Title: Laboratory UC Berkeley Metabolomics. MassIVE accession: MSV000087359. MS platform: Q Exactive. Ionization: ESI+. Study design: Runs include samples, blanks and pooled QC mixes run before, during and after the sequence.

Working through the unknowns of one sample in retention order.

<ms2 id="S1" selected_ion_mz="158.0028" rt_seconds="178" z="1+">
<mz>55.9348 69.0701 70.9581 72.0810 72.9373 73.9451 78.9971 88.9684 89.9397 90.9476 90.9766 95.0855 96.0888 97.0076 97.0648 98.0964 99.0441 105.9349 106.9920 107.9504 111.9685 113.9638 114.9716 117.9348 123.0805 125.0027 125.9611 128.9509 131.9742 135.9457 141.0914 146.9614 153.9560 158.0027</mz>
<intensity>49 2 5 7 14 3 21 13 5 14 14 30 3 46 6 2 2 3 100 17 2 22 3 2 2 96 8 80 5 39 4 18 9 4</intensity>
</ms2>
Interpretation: No confident formula. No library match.

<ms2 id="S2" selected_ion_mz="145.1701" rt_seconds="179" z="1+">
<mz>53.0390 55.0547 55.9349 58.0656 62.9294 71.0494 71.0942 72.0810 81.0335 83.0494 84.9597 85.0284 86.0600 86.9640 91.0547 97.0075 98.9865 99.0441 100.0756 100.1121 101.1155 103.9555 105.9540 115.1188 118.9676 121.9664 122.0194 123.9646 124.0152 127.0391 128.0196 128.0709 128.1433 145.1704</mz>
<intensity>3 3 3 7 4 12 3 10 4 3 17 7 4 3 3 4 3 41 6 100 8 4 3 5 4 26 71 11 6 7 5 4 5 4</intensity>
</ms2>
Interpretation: C8H21N2+; most likely C8H20N2 as [M+H]+. No structure assigned. Some main peaks are unassigned, so the spectrum may be mixed.

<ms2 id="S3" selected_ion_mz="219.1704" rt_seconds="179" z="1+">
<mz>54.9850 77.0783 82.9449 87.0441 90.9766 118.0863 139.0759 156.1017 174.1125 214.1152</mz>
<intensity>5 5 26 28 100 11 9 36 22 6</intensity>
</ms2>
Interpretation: Best ion formula, uncertain: C10H23N2O3+. Some main peaks are unassigned, so the spectrum may be mixed.
